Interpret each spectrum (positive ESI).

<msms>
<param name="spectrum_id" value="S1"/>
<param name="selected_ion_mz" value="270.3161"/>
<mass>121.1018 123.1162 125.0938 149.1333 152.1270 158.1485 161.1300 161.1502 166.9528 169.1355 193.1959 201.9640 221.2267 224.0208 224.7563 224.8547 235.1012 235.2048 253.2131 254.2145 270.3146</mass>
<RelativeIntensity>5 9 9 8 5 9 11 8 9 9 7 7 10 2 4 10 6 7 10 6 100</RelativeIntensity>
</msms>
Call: Tentative composition C18H40N+. RT 412 s.

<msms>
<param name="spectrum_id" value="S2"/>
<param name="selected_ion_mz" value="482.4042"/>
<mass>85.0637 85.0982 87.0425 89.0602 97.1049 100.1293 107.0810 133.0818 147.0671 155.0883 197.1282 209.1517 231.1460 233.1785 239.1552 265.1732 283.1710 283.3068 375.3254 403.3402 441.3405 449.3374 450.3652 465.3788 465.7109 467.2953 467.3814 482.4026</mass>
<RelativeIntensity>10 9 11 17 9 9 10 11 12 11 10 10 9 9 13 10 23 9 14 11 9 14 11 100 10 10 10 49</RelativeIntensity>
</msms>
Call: Small ions: 107.0810 C3H11N2O2+, 89.0602 C4H9O2+. Possible markers: 89.0602 (polyethylene glycol unit). Formula: undetermined. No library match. RT 414 s.

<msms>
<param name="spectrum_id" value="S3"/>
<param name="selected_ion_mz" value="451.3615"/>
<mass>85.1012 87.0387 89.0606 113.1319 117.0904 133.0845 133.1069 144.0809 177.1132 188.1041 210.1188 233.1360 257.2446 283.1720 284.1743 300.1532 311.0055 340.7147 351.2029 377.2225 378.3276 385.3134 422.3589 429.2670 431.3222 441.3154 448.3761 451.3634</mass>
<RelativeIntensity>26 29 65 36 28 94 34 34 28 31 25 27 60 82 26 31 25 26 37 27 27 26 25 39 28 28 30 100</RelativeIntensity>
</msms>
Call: Tentative composition C24H51O7+. This scan alone may not settle the call. Much of the strong signal is not assigned to this ion. RT 414 s.

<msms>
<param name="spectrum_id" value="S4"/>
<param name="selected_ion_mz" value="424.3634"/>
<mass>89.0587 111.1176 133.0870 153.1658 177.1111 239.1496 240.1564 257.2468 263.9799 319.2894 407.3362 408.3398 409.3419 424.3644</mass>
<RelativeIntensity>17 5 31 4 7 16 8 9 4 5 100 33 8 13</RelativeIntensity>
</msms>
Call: Mass differences fit NH3 to 407.3362. [M+NH4]+ of C22H46O6; probably Laureth-5, CCCCCCCCCCCCOCCOCCOCCOCCOCCO or a near isomer. This scan alone may not settle the call. Estimated probability 0.74. RT 414 s.
Possible structures for C22H46O6 [M+NH4]+ (probability): Laureth-5, CCCCCCCCCCCCOCCOCCOCCOCCOCCO (0.74); other (0.26)

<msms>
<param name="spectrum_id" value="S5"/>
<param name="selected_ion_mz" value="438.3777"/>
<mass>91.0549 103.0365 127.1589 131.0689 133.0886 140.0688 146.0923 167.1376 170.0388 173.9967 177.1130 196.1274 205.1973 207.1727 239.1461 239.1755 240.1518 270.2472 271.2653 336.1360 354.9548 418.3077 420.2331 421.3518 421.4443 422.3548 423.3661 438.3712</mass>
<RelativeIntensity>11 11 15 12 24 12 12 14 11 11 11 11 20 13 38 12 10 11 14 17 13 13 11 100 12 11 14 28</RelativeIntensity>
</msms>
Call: Mass differences fit NH3 to 421.3518. Small ions: 146.0923 C5H12N3O2+, 91.0549 C7H7+. Formula: undetermined. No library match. RT 414 s.

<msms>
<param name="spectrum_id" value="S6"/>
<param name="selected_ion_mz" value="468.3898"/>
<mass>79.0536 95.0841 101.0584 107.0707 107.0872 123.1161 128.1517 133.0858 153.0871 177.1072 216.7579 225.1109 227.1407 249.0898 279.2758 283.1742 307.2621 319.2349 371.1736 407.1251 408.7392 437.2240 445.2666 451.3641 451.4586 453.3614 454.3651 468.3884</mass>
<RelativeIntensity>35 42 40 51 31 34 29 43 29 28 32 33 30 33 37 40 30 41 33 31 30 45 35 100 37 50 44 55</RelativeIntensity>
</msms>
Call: Tentative composition C24H54NO7+. This scan alone may not settle the call. RT 415 s.

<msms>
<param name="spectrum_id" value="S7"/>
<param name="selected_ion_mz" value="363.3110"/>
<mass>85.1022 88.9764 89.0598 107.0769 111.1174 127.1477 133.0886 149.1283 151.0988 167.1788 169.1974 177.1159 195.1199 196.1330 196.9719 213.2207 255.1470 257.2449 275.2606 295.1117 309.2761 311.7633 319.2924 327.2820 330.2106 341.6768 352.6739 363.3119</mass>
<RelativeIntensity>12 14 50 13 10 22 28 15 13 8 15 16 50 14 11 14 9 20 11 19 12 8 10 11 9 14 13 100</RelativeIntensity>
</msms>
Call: Peaks explained: 213.2207 C14H29O+, 127.1477 C9H19+. [M+H]+ of C20H42O5; a weak lead is 3,6,9,12-Tetraoxatetracosan-1-ol, CCCCCCCCCCCCOCCOCCOCCOCCO or something close to it. Much of the strong signal is not assigned to this ion. RT 415 s.

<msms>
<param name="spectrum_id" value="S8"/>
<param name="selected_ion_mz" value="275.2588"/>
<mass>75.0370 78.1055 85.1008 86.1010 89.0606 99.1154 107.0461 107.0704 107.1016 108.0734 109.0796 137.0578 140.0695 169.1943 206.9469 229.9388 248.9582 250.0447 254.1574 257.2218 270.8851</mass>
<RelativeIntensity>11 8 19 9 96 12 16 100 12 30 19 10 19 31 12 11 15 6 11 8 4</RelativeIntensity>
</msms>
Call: [M+H]+ of C16H34O3; probably 2-(2-dodecoxyethoxy)ethanol, CCCCCCCCCCCCOCCOCCO or a near isomer. Estimated probability 0.72. RT 416 s.
Possible structures for C16H34O3 [M+H]+ (probability): 2-(2-dodecoxyethoxy)ethanol, CCCCCCCCCCCCOCCOCCO (0.72); other (0.28)

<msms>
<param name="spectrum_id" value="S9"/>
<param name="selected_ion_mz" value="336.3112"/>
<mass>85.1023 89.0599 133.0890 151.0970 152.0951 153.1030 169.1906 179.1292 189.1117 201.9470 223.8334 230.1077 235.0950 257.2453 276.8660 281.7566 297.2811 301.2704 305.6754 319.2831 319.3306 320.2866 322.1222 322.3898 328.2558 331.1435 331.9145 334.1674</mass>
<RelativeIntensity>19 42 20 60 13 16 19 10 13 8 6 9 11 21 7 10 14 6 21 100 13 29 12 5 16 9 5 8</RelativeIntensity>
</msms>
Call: Mass differences fit NH3 to 319.2831. Tentative composition C18H42NO4+. RT 416 s.

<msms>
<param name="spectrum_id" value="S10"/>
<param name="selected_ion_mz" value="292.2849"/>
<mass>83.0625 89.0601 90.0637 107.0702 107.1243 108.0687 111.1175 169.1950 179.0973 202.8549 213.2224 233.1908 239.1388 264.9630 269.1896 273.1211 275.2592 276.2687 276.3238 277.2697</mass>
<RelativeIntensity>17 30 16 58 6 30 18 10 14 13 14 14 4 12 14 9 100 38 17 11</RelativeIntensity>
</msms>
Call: Peaks explained: 275.2592 C16H35O3+, 111.1175 C8H15+, 107.0702 C4H11O3+. Tentative composition C16H38NO3+. RT 416 s.

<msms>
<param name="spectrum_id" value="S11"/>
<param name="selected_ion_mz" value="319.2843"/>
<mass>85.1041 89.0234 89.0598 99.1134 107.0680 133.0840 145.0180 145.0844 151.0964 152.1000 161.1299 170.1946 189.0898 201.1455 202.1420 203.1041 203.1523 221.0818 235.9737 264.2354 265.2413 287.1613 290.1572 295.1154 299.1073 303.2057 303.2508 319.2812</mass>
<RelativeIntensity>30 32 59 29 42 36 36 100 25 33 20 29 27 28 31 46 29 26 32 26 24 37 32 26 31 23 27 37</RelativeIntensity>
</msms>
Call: Composition C18H39O4+; not identified further. This scan alone may not settle the call. Much of the strong signal is not assigned to this ion. RT 417 s.

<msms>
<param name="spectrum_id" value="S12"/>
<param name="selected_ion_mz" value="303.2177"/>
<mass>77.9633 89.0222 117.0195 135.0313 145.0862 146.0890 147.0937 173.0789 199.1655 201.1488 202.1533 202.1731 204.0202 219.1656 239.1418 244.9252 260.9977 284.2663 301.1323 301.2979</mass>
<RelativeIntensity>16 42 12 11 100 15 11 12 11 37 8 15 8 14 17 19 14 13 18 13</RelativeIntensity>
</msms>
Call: Tentative composition C16H31O5+. This scan alone may not settle the call. RT 418 s.

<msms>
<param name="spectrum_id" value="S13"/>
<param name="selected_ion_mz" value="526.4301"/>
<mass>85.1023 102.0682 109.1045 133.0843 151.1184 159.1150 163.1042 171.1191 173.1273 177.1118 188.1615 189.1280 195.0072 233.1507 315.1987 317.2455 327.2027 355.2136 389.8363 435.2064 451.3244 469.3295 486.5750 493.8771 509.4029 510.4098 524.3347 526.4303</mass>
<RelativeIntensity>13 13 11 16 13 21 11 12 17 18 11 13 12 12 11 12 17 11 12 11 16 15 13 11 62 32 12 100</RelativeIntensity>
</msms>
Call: Mass differences fit NH3 to 509.4029. Formula: undetermined. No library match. RT 418 s.

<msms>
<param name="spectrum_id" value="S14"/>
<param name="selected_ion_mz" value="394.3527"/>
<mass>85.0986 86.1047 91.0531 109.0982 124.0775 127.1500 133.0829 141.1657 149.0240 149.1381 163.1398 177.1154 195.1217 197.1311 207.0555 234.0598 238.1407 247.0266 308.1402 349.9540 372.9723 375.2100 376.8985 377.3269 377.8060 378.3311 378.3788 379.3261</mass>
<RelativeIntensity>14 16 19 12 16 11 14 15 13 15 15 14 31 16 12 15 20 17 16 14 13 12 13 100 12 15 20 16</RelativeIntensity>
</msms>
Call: Tentative composition C21H48NO5+. Much of the strong signal is not assigned to this ion. RT 418 s.

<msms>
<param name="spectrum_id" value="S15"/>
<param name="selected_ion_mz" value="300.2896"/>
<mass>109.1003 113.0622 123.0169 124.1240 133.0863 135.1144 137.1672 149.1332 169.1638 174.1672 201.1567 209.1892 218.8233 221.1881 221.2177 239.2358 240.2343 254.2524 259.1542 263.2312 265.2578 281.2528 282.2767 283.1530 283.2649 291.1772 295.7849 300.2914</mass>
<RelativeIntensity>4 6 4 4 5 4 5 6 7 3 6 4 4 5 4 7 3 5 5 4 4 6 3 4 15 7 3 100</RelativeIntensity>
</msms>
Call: Fragment formulas: 149.1332 C11H17+, 109.1003 C8H13+. Tentative composition C18H38NO2+. RT 419 s.

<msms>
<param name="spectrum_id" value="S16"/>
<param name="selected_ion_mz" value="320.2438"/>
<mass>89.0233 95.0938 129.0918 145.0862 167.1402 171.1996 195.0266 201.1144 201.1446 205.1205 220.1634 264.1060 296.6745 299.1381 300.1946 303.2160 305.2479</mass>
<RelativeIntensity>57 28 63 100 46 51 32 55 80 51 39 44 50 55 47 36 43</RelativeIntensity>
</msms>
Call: Mass differences fit NH3 to 303.2160. Assigned ions: 303.2160 C16H31O5+, 145.0862 C7H13O3+, 129.0918 C7H13O2+, 89.0233 C3H5O3+. Tentative composition C16H34NO5+. Much of the strong signal is not assigned to this ion. RT 419 s.

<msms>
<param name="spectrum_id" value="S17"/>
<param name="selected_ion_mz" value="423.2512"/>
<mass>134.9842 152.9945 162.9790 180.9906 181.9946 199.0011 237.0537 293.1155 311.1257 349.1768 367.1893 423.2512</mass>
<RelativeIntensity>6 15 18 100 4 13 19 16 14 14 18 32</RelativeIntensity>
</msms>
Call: Mass differences fit C4H8 to 367.1893. Fragments: 367.1893 C16H32O7P+, 293.1155 C12H22O6P+, 162.9790 C4H4O5P+. Composition C20H40O7P+; not identified further. RT 420 s.

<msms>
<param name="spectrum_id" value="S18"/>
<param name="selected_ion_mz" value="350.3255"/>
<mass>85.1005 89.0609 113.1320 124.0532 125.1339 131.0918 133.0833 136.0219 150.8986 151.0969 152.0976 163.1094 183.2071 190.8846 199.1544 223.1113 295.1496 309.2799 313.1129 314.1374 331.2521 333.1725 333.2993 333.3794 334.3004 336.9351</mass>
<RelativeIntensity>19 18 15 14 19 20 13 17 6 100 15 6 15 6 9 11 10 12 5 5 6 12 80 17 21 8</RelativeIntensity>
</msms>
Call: Mass differences fit NH3 to 333.2993. Tentative composition C19H44NO4+. This scan alone may not settle the call. RT 421 s.

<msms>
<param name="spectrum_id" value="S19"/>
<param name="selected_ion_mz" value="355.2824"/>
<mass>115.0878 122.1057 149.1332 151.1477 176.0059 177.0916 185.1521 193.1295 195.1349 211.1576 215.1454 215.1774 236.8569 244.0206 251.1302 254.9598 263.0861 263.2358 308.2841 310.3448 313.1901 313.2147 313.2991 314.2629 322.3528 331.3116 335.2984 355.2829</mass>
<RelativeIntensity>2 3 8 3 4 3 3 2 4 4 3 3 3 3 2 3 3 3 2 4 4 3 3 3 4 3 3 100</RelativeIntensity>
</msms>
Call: Composition C19H40NaO4+; not identified further. This ion alone may not settle the call. RT 423 s.

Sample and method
Sample origin: Homo sapiens
MS platform: maXis
Study design: Skin swabs from a single volunteer were collected at psoriasis lesions and at nearby healthy skin to compare skin metabolites. The design is a pilot observational comparison of lesional versus healthy skin, with blanks and empty swabs.
Extract: ethanol-water (1:1)
Clinical group: psoriasis
Material: skin swab
Method: C18 reverse phase, ESI positive, maXis
Dataset: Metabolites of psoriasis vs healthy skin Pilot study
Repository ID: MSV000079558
